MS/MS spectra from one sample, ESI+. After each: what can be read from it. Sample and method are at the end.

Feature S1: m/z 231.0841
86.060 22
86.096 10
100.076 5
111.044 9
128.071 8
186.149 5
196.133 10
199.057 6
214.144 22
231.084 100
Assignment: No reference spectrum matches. No confident formula. Mass differences fit CH4O to 199.057. Small ions: 128.071 C6H10NO2+, 100.076 C5H10NO+, 86.060 C4H8NO+. RT 1.0 min.

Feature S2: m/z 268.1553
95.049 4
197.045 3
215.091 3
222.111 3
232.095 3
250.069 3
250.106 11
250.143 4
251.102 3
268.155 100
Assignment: Ion C14H22NO4+, likely [M+H]+ of C14H21NO4; structure open. Estimated probability 0.77. RT 1.1 min.

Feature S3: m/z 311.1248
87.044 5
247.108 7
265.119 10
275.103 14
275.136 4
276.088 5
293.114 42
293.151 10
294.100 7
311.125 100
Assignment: Main product ions: 293.114 C14H17N2O5+, 275.103 C14H15N2O4+, 265.119 C13H17N2O4+, 247.108 C13H15N2O3+. Ion C14H19N2O6+, likely [M+H]+ of C14H18N2O6; structure open. Estimated probability 0.85. RT 1.0 min.

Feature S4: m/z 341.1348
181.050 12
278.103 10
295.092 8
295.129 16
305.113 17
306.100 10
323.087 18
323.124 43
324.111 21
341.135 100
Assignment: Main product ions: 323.124 C15H19N2O6+, 305.113 C15H17N2O5+, 295.129 C14H19N2O5+, 181.050 C9H9O4+. Ion C15H21N2O7+, likely [M+H]+ of C15H20N2O7; structure open. Class: Carboxylic acids and derivatives. Estimated probability 0.83. RT 1.1 min.

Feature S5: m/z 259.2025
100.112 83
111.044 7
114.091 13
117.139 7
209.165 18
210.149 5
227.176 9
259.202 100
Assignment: Main product ions: 227.176 C12H23N2O2+, 209.165 C12H21N2O+, 114.091 C6H12NO+, 100.112 C6H14N+. [M+H]+ of C13H26N2O3; a weak lead is 7-(6-aminohexylamino)-7-oxoheptanoic acid, NCCCCCCNC(=O)CCCCCC(=O)O or something close to it. Class: Fatty Acyls. Estimated probability 0.52. RT 1.0 min.
Possible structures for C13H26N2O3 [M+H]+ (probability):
- methyl 6-(6-aminohexylamino)-6-oxohexanoate, COC(=O)CCCCC(=O)NCCCCCCN (0.30)
- 7-(6-aminohexylamino)-7-oxoheptanoic acid, NCCCCCCNC(=O)CCCCCC(=O)O (0.18)
- none of these (0.52)

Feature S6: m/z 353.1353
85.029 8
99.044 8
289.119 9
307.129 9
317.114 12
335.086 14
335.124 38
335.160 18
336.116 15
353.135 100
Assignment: Ion formula probably C16H21N2O7+. Estimated probability 0.85. RT 1.0 min.

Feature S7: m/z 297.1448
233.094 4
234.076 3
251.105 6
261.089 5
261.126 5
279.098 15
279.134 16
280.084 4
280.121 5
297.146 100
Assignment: Ion formula probably C14H21N2O5+. A better scan would help confirm this. Estimated probability 0.75. RT 1.1 min.

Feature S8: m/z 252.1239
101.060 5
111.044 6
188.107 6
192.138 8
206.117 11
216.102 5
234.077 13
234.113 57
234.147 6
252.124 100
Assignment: Ion C13H18NO4+, likely [M+H]+ of C13H17NO4; structure open. Estimated probability 0.84. RT 1.1 min.

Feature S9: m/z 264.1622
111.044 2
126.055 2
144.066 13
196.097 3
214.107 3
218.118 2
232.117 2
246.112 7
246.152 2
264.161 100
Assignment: Ion formula probably C15H22NO3+. Estimated probability 0.72. RT 1.2 min.

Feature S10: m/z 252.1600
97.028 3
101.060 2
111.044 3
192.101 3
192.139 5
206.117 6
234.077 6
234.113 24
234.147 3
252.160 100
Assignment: Fragments: 206.117 C12H16NO2+, 192.139 C12H18NO+, 192.101 C11H14NO2+, 111.044 C6H7O2+, 101.060 C5H9O2+, 97.028 C5H5O2+. Ion formula probably C14H22NO3+. RT 1.2 min.

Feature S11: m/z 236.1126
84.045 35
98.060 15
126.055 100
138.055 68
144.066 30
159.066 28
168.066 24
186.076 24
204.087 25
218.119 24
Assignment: Fragment formulas: 138.055 C7H8NO2+, 126.055 C6H8NO2+, 84.045 C4H6NO+. [M+H]+ of C9H17NO6; probably Methyl 2-acetamido-2-deoxy-glucopyranoside, COC1OC(CO)C(O)C(O)C1NC(C)=O or a near isomer. Class: Organooxygen compounds. Estimated probability 0.75. RT 0.9 min.

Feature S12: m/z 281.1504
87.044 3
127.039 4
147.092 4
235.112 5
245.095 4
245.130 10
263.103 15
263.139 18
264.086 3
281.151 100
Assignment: Ion formula probably C14H21N2O4+. Estimated probability 0.54. RT 1.1 min.

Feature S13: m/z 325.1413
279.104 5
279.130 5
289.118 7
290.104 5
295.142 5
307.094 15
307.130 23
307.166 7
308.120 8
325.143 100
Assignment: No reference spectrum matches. No confident formula. Mass differences fit H2O to 307.130, H2O + NH3 to 290.104. RT 1.0 min.

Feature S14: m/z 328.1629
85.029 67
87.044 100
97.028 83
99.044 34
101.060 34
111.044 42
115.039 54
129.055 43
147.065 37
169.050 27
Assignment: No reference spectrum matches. No confident formula. Small ions: 129.055 C6H9O3+, 115.039 C5H7O3+, 111.044 C6H7O2+, 101.060 C5H9O2+, 99.044 C5H7O2+, 97.028 C5H5O2+, 87.044 C4H7O2+, 85.029 C4H5O2+. RT 1.0 min.

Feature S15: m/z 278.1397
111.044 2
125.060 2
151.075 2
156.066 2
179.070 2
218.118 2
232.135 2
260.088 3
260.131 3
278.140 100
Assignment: Composition C15H20NO4+; not identified further. A better scan would help confirm this. Estimated probability 0.97. RT 1.2 min.

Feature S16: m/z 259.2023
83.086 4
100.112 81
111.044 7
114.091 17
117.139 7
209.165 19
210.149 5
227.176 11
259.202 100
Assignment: Fragments: 209.165 C12H21N2O+, 100.112 C6H14N+. [M+H]+ of C13H26N2O3; a weak lead is 7-(6-aminohexylamino)-7-oxoheptanoic acid, NCCCCCCNC(=O)CCCCCC(=O)O or something close to it. Class: Fatty Acyls. Estimated probability 0.52. RT 1.1 min.
Possible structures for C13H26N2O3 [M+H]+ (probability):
- methyl 6-(6-aminohexylamino)-6-oxohexanoate, COC(=O)CCCCC(=O)NCCCCCCN (0.30)
- 7-(6-aminohexylamino)-7-oxoheptanoic acid, NCCCCCCNC(=O)CCCCCC(=O)O (0.18)
- none of these (0.52)

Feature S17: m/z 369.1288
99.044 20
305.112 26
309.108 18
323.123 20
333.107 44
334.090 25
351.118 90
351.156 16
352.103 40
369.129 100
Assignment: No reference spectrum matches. Formula candidates: C16H21N2O8+ 0.89. Top candidate: [M+H]+ of C16H20N2O8. Mass differences fit NH3 to 352.103, H2O to 351.118, 2 H2O to 333.107, CH2O2 + H2O to 305.112. Small ions: 99.044 C5H7O2+. RT 1.2 min.

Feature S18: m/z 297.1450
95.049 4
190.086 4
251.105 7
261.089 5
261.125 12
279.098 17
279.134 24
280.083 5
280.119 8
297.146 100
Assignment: Fragments: 280.119 C14H18NO5+, 279.134 C14H19N2O4+. Ion formula probably C14H21N2O5+. Estimated probability 0.76. RT 1.2 min.

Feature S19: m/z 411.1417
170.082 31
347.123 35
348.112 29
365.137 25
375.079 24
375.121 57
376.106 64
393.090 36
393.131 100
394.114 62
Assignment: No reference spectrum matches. No confident formula. Mass differences fit NH3 to 394.114, H2O to 393.131, 2 H2O to 375.121, CH2O2 to 365.137. Small ions: 170.082 C8H12NO3+. RT 1.1 min.

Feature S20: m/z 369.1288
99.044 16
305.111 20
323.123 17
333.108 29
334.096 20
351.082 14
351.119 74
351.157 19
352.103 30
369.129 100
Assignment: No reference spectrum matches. Formula candidates: C16H21N2O8+ 0.89. Top candidate: [M+H]+ of C16H20N2O8. Assuming C16H21N2O8+: main product ions: 352.103 C16H18NO8+, 351.119 C16H19N2O7+. Mass differences fit NH3 to 352.103, H2O to 351.119, 2 H2O to 333.108, CH2O2 to 323.123. RT 1.0 min.

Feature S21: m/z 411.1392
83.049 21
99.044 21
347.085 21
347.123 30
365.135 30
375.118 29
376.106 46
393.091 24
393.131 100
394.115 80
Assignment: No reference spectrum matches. No confident formula. Mass differences fit 2 H2O to 375.118, CH2O2 to 365.135, CH2O2 + H2O to 347.123. Small ions: 99.044 C5H7O2+, 83.049 C5H7O+. RT 1.2 min.

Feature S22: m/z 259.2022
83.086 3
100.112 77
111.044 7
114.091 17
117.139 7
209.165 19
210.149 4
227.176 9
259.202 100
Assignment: Assigned ions: 209.165 C12H21N2O+, 100.112 C6H14N+. [M+H]+ of C13H26N2O3; a weak lead is 7-(6-aminohexylamino)-7-oxoheptanoic acid, NCCCCCCNC(=O)CCCCCC(=O)O or something close to it. Class: Fatty Acyls. Estimated probability 0.52. RT 1.2 min.
Possible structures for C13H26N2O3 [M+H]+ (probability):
- methyl 6-(6-aminohexylamino)-6-oxohexanoate, COC(=O)CCCCC(=O)NCCCCCCN (0.30)
- 7-(6-aminohexylamino)-7-oxoheptanoic acid, NCCCCCCNC(=O)CCCCCC(=O)O (0.18)
- none of these (0.52)

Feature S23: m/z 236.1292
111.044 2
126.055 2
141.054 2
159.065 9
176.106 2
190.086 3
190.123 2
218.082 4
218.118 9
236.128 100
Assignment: Ion C13H18NO3+, likely [M+H]+ of C13H17NO3; structure open. Estimated probability 0.87. RT 1.2 min.

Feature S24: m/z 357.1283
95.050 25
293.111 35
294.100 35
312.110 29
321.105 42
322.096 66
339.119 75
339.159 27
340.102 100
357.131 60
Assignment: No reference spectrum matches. No confident formula. Mass differences fit NH3 to 340.102, CH2O2 + H2O to 293.111. Small ions: 95.050 C6H7O+. RT 1.2 min.

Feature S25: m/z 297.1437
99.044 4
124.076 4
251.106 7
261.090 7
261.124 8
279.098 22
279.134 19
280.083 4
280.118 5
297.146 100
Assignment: Ion formula probably C14H21N2O5+. Estimated probability 0.76. RT 1.3 min.

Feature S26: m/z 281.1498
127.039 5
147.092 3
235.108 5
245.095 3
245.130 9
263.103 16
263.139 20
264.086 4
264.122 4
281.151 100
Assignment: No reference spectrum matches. No confident formula. Mass differences fit H2O to 263.139, C2H6O to 235.108. Small ions: 147.092 C9H11N2+, 127.039 C6H7O3+. RT 1.2 min.

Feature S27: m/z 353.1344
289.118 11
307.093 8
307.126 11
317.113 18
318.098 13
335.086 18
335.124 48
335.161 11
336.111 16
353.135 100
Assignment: Ion formula probably C16H21N2O7+. Estimated probability 0.60. RT 1.3 min.

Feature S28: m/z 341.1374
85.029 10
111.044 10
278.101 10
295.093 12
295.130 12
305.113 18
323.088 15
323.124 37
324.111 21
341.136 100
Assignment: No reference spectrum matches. No confident formula. Mass differences fit NH3 to 324.111. Small ions: 111.044 C6H7O2+, 85.029 C4H5O2+. RT 1.0 min.

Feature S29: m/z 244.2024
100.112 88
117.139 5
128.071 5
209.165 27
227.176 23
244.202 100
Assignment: Assigned ions: 227.176 C12H23N2O2+, 209.165 C12H21N2O+, 128.071 C6H10NO2+, 100.112 C6H14N+. Tentatively N'-(6-aminohexyl)hexanediamide, NCCCCCCNC(=O)CCCCC(N)=O (C12H25N3O2, [M+H]+). Estimated probability 0.52. RT 1.0 min.
Possible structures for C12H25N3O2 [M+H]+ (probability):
- N'-(6-aminohexyl)hexanediamide, NCCCCCCNC(=O)CCCCC(N)=O (0.52)
- none of these (0.48)

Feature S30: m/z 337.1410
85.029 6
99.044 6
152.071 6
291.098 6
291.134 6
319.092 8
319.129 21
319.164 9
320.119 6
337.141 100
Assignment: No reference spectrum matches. No confident formula. Mass differences fit H2O to 319.129. Small ions: 152.071 C8H10NO2+, 99.044 C5H7O2+, 85.029 C4H5O2+. RT 1.1 min.

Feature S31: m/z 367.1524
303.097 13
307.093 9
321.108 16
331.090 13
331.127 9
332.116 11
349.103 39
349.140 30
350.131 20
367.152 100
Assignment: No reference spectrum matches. No confident formula. Mass differences fit H2O + NH3 to 332.116. RT 1.3 min.

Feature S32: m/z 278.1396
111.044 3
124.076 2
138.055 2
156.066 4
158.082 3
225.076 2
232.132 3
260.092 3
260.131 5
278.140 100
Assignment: Fragments: 232.132 C14H18NO2+, 158.082 C7H12NO3+, 156.066 C7H10NO3+. Composition C15H20NO4+; not identified further. Estimated probability 1.00. RT 1.1 min.

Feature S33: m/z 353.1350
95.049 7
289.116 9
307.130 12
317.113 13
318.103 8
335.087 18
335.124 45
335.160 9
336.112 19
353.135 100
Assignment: Fragment formulas: 335.124 C16H19N2O6+, 317.113 C16H17N2O5+, 307.130 C15H19N2O5+, 95.049 C6H7O+. Ion formula probably C16H21N2O7+. Estimated probability 0.85. RT 1.2 min.

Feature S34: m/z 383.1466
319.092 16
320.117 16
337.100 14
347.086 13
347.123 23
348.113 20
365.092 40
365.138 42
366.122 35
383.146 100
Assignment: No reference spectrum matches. No confident formula. RT 1.1 min.

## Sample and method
Source given for the study: environmental samples
Instrument: Q Exactive
Study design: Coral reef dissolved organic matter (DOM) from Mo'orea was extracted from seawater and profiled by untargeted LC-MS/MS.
Method: Q Exactive LC-MS/MS, PPL extract
Setting: coral reef, Mo'orea
Material: seawater DOM (PPL extract)
Study: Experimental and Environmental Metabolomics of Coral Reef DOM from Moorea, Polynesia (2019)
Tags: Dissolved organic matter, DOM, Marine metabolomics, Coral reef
